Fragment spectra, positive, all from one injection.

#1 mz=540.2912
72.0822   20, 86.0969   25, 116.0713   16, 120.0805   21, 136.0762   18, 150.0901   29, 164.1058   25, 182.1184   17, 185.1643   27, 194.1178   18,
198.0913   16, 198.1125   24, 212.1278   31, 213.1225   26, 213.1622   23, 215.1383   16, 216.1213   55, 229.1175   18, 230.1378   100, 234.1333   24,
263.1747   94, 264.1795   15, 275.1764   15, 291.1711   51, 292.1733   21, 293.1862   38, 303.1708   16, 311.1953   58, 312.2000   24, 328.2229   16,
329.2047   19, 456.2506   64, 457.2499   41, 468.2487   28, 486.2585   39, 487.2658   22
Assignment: Losses from the precursor: 3 H2O to 486.2585. Small ions: 136.0762 C8H10NO+, 120.0805 C8H10N+, 86.0969 C5H12N+. Often a marker: 136.0762 (tyrosine immonium), 120.0805 (phenylalanine immonium), 86.0969 (leucine or isoleucine immonium); isomers are possible. No formula scored well. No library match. tR 2.8 min.

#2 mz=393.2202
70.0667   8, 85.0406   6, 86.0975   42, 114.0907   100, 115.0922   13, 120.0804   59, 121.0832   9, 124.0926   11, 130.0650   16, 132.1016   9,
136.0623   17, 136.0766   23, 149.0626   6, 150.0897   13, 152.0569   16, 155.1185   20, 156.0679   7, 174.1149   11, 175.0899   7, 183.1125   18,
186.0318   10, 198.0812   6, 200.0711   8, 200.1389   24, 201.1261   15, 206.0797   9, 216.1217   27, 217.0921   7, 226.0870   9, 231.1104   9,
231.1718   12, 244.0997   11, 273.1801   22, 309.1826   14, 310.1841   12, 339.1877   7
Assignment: Ion C17H33N2O8+, likely [M+H]+ of C17H32N2O8; structure open. A better scan would help confirm this. (p = 0.71). tR 2.9 min.
Peak assignments: 114.0907 C6H12NO+ | 120.0804 C8H10N+ | 130.0650 C9H8N+ | 132.1016 C6H14NO2+ | 136.0623 C7H8N2O+• | 152.0569 C7H8N2O2+• | 155.1185 C8H15N2O+ | 174.1149 C11H14N2+• | 183.1125 C9H15N2O2+ | 200.0711 C12H10NO2+ | 201.1261 C14H17O+ | 206.0797 C11H12NO3+ | 216.1217 C10H18NO4+ | 273.1801 C13H25N2O4+ | 310.1841 C13H28NO7+ (loss of C4H5NO)

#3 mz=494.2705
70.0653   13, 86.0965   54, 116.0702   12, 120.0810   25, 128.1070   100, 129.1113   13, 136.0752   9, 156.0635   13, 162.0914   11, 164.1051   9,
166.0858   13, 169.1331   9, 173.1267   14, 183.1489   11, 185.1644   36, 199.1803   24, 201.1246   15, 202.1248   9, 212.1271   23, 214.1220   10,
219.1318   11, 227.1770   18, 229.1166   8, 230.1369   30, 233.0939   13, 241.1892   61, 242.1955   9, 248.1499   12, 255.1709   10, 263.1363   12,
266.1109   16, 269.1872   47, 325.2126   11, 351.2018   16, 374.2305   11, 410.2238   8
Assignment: Small ions: 128.1070 C7H14NO+, 120.0810 C8H10N+, 116.0702 C5H10NO2+, 86.0965 C5H12N+, 70.0653 C4H8N+. Often a marker: 120.0810 (phenylalanine immonium), 86.0965 (leucine or isoleucine immonium); isomers are possible. No formula scored well. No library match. tR 2.9 min.

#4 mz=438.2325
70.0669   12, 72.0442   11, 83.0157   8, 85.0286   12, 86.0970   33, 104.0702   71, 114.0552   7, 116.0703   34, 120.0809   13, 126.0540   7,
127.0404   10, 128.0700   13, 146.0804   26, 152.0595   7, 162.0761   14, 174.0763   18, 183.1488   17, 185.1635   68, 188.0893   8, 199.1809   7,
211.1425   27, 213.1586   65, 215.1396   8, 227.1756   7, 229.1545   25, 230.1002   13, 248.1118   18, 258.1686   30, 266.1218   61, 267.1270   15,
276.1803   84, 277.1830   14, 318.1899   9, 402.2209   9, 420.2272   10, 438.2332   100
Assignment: Losses from the precursor: C6H10O5 to 276.1803, C6H12O6 to 258.1686. Small ions: 146.0804 C6H12NO3+, 120.0809 C8H10N+, 116.0703 C5H10NO2+, 114.0552 C5H8NO2+, 104.0702 C4H10NO2+, 86.0970 C5H12N+, 85.0286 C4H5O2+, 72.0442 C3H6NO+. Often a marker: 120.0809 (phenylalanine immonium), 86.0970 (leucine or isoleucine immonium); isomers are possible. No formula scored well. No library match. tR 2.9 min.

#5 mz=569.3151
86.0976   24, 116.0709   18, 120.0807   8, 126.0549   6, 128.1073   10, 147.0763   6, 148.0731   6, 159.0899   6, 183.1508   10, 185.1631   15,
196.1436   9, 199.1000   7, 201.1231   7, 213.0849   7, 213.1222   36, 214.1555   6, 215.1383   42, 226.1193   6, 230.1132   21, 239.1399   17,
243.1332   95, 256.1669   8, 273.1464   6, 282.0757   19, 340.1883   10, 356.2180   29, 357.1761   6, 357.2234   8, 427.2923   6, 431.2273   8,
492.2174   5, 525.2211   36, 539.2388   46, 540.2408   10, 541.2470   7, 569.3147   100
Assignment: Small ions: 128.1073 C7H14NO+, 126.0549 C6H8NO2+, 120.0807 C8H10N+, 116.0709 C5H10NO2+. No formula scored well. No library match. tR 2.9 min.

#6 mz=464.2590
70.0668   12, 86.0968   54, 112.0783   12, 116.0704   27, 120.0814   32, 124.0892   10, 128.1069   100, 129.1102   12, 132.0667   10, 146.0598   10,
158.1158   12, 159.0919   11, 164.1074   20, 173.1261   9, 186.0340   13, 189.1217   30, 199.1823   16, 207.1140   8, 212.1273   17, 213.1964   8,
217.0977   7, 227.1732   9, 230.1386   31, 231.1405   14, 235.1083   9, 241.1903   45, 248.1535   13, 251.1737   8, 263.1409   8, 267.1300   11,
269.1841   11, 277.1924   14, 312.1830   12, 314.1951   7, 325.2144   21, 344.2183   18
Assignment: Small ions: 164.1074 C10H14NO+, 128.1069 C7H14NO+, 120.0814 C8H10N+, 116.0704 C5H10NO2+, 86.0968 C5H12N+. Often a marker: 120.0814 (phenylalanine immonium), 86.0968 (leucine or isoleucine immonium); isomers are possible. No formula scored well. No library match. tR 3.0 min.

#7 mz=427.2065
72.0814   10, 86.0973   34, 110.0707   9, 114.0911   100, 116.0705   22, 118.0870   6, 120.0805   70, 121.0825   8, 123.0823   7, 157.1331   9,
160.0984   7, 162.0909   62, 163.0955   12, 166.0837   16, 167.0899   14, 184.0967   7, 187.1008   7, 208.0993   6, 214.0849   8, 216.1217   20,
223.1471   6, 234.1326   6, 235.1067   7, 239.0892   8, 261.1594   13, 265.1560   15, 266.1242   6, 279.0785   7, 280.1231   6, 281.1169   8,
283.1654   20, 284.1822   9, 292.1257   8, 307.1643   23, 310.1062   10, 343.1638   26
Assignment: Ion C20H31N2O8+, likely [M+H]+ of C20H30N2O8; structure open. A better scan would help confirm this. (p = 0.87). tR 3.0 min.
Peak assignments: 72.0814 C4H10N+ | 114.0911 C6H12NO+ | 116.0705 C5H10NO2+ | 120.0805 C8H10N+ | 157.1331 C8H17N2O+ | 162.0909 C10H12NO+ | 184.0967 C9H14NO3+ | 214.0849 C13H12NO2+ | 216.1217 C10H18NO4+ | 223.1471 C17H19+ | 234.1326 C10H20NO5+ | 235.1067 C12H15N2O3+ | 261.1594 C15H21N2O2+ | 266.1242 C10H20NO7+ | 281.1169 C18H17O3+ | 283.1654 C14H23N2O4+ | 307.1643 C16H23N2O4+ | 310.1062 C18H16NO4+ | 343.1638 C19H23N2O4+ (loss of CH8O4)

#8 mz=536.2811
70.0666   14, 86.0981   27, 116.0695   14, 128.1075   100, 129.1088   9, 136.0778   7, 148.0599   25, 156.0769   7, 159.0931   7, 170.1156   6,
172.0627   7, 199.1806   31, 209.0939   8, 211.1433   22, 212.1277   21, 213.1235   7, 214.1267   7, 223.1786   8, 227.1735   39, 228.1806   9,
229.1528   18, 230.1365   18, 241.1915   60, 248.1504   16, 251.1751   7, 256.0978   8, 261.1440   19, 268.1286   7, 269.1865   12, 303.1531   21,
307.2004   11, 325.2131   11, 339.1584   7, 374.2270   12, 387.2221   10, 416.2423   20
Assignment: Small ions: 128.1075 C7H14NO+, 116.0695 C5H10NO2+. No formula scored well. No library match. tR 3.1 min.

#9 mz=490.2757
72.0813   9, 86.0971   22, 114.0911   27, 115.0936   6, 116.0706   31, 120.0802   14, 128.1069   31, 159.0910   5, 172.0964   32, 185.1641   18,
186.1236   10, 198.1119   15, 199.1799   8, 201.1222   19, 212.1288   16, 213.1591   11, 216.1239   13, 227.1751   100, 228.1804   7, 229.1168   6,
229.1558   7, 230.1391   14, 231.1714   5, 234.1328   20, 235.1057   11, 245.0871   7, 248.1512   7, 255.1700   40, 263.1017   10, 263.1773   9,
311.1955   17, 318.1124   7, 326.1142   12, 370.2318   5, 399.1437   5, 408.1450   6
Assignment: Ion C22H40N3O9+, likely [M+H]+ of C22H39N3O9; structure open. Likely class: Carboxylic acids and derivatives. A better scan would help confirm this. (p = 0.80). tR 3.1 min.
Peak assignments: 72.0813 C4H10N+ | 86.0971 C5H12N+ | 114.0911 C6H12NO+ | 116.0706 C5H10NO2+ | 120.0802 C8H10N+ | 128.1069 C7H14NO+ | 159.0910 C10H11N2+ | 172.0964 C8H14NO3+ | 185.1641 C10H21N2O+ | 186.1236 C8H16N3O2+ | 198.1119 C10H16NO3+ | 199.1799 C11H23N2O+ | 201.1222 C9H17N2O3+ | 212.1288 C11H18NO3+ | 213.1591 C11H21N2O2+ | 216.1239 C13H16N2O+• | 227.1751 C12H23N2O2+ | 229.1168 C10H17N2O4+ | 230.1391 C11H20NO4+ | 234.1328 C10H20NO5+ | 245.0871 C7H17O9+ | 255.1700 C13H23N2O3+ | 263.1017 C13H15N2O4+ | 263.1773 C20H23+ | 311.1955 C16H27N2O4+ | 370.2318 C18H32N3O5+

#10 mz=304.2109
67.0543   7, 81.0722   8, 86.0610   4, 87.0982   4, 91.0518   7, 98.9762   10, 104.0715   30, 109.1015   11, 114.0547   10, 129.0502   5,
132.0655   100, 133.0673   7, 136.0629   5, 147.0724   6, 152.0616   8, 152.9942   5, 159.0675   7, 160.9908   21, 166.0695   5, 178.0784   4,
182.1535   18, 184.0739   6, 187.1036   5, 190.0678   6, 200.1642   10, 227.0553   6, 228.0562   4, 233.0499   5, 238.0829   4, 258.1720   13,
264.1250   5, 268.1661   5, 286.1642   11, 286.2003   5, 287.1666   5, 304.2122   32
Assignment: Small ions: 132.0655 C5H10NO3+, 114.0547 C5H8NO2+, 109.1015 C8H13+, 67.0543 C5H7+. No formula scored well. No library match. tR 3.2 min.

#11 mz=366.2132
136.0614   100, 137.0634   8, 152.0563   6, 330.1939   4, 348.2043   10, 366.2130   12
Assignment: Tentative composition C17H28N5O4+. (p = 0.72). tR 3.2 min.
Peak assignments: 136.0614 C5H6N5+ | 152.0563 C5H6N5O+ | 366.2130 C17H28N5O4+ precursor

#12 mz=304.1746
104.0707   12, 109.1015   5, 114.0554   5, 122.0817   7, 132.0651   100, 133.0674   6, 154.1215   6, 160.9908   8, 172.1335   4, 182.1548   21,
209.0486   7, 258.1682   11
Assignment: Tentative composition C14H26NO6+. (p = 0.66). tR 3.2 min.
Peak assignments: 104.0707 C4H10NO2+ | 109.1015 C8H13+ | 114.0554 C5H8NO2+ | 122.0817 C4H12NO3+ | 132.0651 C5H10NO3+ | 154.1215 C9H16NO+ | 172.1335 C9H18NO2+ | 258.1682 C13H24NO4+ (loss of CH2O2)

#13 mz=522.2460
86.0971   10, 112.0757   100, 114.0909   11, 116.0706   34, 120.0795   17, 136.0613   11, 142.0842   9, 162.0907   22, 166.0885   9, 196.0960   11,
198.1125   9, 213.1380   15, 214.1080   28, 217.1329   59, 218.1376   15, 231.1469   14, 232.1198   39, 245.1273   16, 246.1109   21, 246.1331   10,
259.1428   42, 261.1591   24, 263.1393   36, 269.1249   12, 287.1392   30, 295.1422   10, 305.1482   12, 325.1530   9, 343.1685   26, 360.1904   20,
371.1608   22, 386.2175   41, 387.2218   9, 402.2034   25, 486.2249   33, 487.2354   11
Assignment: Ion C25H36N3O9+, likely [M+H]+ of C25H35N3O9; structure open. (p = 0.86). tR 3.2 min.
Chance of each structure for C25H35N3O9 [M+H]+: O=C(CN1CCCC1C(=O)NC(Cc1ccccc1)C(=O)N1CCCC1C(=O)O)C(O)C(O)C(O)CO (in silico) 0.16 | something else 0.84
Peak assignments: 86.0971 C5H12N+ | 112.0757 C6H10NO+ | 114.0909 C6H12NO+ | 116.0706 C5H10NO2+ | 162.0907 C10H12NO+ | 196.0960 C10H14NO3+ | 198.1125 C10H16NO3+ | 213.1380 C14H17N2+ | 214.1080 C10H16NO4+ | 217.1329 C13H17N2O+ | 232.1198 C13H16N2O2+• | 245.1273 C14H17N2O2+ | 246.1109 C14H16NO3+ | 246.1331 C11H20NO5+ | 259.1428 C15H19N2O2+ | 261.1591 C15H21N2O2+ | 263.1393 C14H19N2O3+ | 269.1249 C13H19NO5+• | 287.1392 C16H19N2O3+ | 295.1422 C18H19N2O2+ | 305.1482 C16H21N2O4+ | 325.1530 C19H21N2O3+ | 360.1904 C19H26N3O4+ | 371.1608 C20H23N2O5+ | 386.2175 C19H32NO7+ | 486.2249 C25H32N3O7+ (loss of 2 H2O)

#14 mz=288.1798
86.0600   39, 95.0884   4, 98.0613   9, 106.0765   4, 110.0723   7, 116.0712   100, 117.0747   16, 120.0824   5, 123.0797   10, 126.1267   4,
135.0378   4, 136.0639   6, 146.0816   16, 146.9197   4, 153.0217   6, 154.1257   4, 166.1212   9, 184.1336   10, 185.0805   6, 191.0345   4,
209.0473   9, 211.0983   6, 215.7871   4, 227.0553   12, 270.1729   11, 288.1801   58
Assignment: Ion C14H26NO5+, likely [M+H]+ of C14H25NO5; structure open. (p = 0.77). tR 3.3 min.
Peak assignments: 86.0600 C4H8NO+ | 116.0712 C5H10NO2+ | 123.0797 C8H11O+ | 126.1267 C8H16N+ | 146.0816 C6H12NO3+ | 184.1336 C10H18NO2+ | 185.0805 C9H13O4+ | 288.1801 C14H26NO5+ precursor

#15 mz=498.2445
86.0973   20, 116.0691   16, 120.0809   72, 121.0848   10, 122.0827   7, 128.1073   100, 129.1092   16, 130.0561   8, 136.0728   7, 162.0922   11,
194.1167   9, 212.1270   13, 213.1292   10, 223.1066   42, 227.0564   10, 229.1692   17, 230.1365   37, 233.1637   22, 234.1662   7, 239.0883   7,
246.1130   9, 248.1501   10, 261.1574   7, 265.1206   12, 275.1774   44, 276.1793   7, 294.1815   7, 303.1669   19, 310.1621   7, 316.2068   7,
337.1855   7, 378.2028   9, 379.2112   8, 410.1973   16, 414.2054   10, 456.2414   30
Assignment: Tentative composition C23H36N3O9+. A better scan would help confirm this. (p = 0.72). tR 3.3 min.
Peak assignments: 120.0809 C8H10N+ | 128.1073 C7H14NO+ | 194.1167 C11H16NO2+ | 212.1270 C11H18NO3+ | 223.1066 C11H15N2O3+ | 229.1692 C15H21N2+ | 233.1637 C14H21N2O+ | 246.1130 C14H16NO3+ | 248.1501 C11H22NO5+ | 265.1206 C18H17O2+ | 275.1774 C21H23+ | 294.1815 C15H24N3O3+ | 337.1855 C15H29O8+ | 379.2112 C21H31O6+

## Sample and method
Species: Pseudomonas aeruginosa
Instrument: impact
Preparation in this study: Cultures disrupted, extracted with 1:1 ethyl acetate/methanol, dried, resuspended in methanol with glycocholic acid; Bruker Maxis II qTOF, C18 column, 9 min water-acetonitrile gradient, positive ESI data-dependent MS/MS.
Strain: PAO1
Medium: Soothill artificial sputum medium
Setting: static 24-well plate, 37 C
Time: 72 h
Porcine gastric mucin % w/v: 0.5
Title: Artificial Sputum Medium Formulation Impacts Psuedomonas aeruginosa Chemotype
